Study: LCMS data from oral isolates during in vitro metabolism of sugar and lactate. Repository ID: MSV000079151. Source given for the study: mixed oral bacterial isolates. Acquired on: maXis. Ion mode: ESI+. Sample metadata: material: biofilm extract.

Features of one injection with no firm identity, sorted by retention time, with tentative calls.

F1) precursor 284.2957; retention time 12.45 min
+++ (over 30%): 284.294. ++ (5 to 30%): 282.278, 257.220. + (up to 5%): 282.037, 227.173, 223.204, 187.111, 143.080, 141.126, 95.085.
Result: Tentative composition C18H38NO+.

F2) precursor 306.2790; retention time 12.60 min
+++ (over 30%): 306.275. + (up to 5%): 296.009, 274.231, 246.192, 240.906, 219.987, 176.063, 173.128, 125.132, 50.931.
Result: Tentative composition C18H37NNaO+. Another ion of the same compound would help confirm this.

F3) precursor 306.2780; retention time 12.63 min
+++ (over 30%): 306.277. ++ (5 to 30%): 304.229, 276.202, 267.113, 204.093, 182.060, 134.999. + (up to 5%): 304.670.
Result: Tentative composition C18H37NNaO+. Another ion of the same compound would help confirm this.

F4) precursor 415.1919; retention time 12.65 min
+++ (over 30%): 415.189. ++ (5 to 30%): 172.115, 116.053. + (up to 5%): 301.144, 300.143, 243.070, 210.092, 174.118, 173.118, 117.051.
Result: Unassigned.

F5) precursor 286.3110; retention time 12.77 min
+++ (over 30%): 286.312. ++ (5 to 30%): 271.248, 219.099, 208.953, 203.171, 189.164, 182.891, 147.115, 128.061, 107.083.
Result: Tentative composition C18H40NO+. This scan alone may not settle the call.

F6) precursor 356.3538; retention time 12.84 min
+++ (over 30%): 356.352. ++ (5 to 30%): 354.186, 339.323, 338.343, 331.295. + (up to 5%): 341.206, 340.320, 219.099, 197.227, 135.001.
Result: Likely formula C22H45NO2 ([M+H]+, ion C22H46NO2+).

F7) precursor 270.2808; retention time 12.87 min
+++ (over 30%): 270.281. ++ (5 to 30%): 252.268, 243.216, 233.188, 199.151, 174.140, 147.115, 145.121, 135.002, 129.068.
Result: Neutral losses: H2O to 252.268.

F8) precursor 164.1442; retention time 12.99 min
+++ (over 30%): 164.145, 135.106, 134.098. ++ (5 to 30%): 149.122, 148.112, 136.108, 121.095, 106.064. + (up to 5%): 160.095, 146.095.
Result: Likely formula C11H17N ([M+H]+, ion C11H18N+). This scan alone may not settle the call.
Peak assignments: m/z 106.064 C7H8N+ (loss of C4H10); m/z 134.098 C9H12N+ (loss of C2H6); m/z 148.112 C10H14N+ (loss of CH4); m/z 164.145 C11H18N+ (precursor)

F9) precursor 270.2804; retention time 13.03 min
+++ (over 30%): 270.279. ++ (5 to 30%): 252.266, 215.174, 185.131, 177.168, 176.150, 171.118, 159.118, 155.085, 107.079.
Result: Tentative composition C17H36NO+. This scan alone may not settle the call.

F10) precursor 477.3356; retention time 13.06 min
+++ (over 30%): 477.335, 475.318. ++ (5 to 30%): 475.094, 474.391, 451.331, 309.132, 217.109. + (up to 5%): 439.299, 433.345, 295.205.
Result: Neutral losses: CO2 to 433.345.

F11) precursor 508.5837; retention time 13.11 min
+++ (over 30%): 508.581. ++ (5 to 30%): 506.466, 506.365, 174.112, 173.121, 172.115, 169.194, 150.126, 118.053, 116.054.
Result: Fragments with one fitting formula: 169.194 C12H25+.

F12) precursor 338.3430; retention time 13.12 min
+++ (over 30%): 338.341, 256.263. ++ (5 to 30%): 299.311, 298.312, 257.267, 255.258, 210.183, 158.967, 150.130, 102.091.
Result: Tentative composition C22H44NO+. This scan alone may not settle the call.

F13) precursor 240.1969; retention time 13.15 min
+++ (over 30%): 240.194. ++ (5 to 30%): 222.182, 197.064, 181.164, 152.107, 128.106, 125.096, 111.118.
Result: Tentative composition C14H26NO2+.
Peak assignments: m/z 111.118 C8H15+ (loss of C6H11NO2); m/z 125.096 C8H13O+ (loss of C6H13NO); m/z 128.106 C7H14NO+ (loss of C7H12O); m/z 152.107 C9H14NO+ (loss of C5H12O); m/z 222.182 C14H24NO+ (loss of H2O); m/z 240.194 C14H26NO2+ (precursor)

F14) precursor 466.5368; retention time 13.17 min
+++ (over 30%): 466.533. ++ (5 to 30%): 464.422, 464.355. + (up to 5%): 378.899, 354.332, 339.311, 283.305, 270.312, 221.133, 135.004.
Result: Tentative composition C32H68N+.

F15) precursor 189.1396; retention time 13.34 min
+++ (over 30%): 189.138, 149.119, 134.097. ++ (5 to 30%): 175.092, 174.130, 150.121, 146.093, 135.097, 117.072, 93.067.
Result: Ion formula C12H17N2+; adduct and structure open. This scan alone may not settle the call.
Peak assignments: m/z 134.097 C9H12N+ (loss of C3H5N); m/z 189.138 C12H17N2+ (precursor)

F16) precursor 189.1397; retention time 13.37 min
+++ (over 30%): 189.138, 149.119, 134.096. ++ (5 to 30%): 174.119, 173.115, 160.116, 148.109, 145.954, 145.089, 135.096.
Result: Ion formula C12H17N2+; adduct and structure open. This scan alone may not settle the call.
Peak assignments: m/z 134.096 C9H12N+ (loss of C3H5N); m/z 189.138 C12H17N2+ (precursor)

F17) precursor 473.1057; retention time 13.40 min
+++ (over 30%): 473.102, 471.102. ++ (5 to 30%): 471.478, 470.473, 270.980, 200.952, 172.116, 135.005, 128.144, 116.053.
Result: Fragments with one fitting formula: 128.144 C8H18N+.

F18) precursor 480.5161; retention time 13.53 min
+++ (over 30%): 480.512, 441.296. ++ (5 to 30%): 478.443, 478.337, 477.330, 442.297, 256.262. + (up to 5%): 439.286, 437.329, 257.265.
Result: Tentative composition C32H66NO+. This scan alone may not settle the call.

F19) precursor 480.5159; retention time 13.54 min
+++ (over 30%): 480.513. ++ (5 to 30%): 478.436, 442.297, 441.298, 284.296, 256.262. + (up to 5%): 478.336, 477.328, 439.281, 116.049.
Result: Tentative composition C32H66NO+. This scan alone may not settle the call.

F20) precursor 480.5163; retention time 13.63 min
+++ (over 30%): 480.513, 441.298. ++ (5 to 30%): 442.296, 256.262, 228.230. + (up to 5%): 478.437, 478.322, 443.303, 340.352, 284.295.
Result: Tentative composition C32H66NO+.

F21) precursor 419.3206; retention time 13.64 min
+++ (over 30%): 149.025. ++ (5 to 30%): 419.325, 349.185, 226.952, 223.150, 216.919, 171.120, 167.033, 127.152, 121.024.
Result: Tentative composition C26H43O4+. Class: Benzene and substituted derivatives.
Peak assignments: m/z 149.025 C8H5O3+; m/z 167.033 C8H7O4+

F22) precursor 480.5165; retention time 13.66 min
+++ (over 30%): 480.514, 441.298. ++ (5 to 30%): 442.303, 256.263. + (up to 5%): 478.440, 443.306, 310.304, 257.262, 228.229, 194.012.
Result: Tentative composition C32H66NO+.

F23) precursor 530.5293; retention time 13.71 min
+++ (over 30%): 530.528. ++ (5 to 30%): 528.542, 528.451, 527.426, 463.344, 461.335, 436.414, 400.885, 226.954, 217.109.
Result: Tentative composition C34H69NNaO+. Another ion of the same compound would help confirm this.

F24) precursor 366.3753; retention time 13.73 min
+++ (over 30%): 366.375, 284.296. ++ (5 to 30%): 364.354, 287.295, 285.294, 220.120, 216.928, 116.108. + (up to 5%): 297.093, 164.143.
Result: [M+H]+ of C24H47NO; probably N-cyclohexyloctadecanamide, CCCCCCCCCCCCCCCCCC(=O)NC1CCCCC1 or a near isomer. This scan alone may not settle the call.
Peak assignments: m/z 116.108 C6H14NO+; m/z 164.143 C11H18N+; m/z 284.296 C18H38NO+ (loss of C6H10); m/z 366.375 C24H48NO+ (precursor)
Candidates for C24H47NO [M+H]+, with the chance of each: 73% N-cyclohexyloctadecanamide, CCCCCCCCCCCCCCCCCC(=O)NC1CCCCC1; 27% none of these

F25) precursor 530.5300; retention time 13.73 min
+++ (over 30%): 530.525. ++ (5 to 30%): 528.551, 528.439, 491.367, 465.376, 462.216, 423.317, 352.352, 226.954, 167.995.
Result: Tentative composition C34H69NNaO+. Another ion of the same compound would help confirm this.

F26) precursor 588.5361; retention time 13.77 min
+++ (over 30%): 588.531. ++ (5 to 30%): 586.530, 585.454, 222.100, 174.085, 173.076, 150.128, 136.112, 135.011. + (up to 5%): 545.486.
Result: Ion formula C36H71NNaO3+; adduct and structure open. Another ion of the same compound would help confirm this.

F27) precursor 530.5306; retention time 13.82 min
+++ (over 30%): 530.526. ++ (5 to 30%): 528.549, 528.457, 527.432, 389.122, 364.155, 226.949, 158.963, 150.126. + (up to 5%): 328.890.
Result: Tentative composition C34H69NNaO+. Another ion of the same compound would help confirm this.

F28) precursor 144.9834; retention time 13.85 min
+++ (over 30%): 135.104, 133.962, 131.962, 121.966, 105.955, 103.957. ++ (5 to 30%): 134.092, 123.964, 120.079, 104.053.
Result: Likely inorganic or metal-containing ion. This scan alone may not settle the call.

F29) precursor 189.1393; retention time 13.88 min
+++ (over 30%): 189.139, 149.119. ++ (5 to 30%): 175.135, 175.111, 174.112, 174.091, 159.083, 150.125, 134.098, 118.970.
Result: Ion formula C12H17N2+; adduct and structure open. This scan alone may not settle the call.
Peak assignments: m/z 134.098 C9H12N+ (loss of C3H5N); m/z 189.139 C12H17N2+ (precursor)

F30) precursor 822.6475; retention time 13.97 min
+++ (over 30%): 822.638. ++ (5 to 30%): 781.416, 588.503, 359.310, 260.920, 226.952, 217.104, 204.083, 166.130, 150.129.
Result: Tentative composition C46H89NNaO9+. Another ion of the same compound would help confirm this.

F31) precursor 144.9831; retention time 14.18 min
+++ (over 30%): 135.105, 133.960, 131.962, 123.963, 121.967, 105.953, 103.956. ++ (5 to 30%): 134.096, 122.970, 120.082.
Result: Likely inorganic or metal-containing ion.

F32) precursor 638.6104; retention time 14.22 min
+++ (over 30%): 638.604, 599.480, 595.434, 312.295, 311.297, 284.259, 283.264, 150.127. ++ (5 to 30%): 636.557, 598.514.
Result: Tentative composition C40H80NO4+. Some main peaks are unassigned, so the spectrum may be mixed.

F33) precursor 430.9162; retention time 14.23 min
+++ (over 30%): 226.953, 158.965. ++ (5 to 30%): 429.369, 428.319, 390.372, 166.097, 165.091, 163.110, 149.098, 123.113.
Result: Likely inorganic or metal-containing ion. This scan alone may not settle the call.

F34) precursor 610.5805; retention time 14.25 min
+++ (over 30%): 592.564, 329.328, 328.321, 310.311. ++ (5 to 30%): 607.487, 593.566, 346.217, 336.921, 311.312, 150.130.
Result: Likely formula C38H75NO4 ([M+H]+, ion C38H76NO4+). Class: Sphingolipids.
Peak assignments: m/z 310.311 C20H40NO+; m/z 328.321 C20H42NO2+; m/z 592.564 C38H74NO3+ (loss of H2O)
